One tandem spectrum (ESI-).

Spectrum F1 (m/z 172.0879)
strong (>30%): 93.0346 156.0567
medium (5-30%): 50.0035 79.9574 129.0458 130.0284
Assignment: Ion formula probably C10H10N3-. CE 50.

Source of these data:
Species named by the depositors: Homo sapiens
Study: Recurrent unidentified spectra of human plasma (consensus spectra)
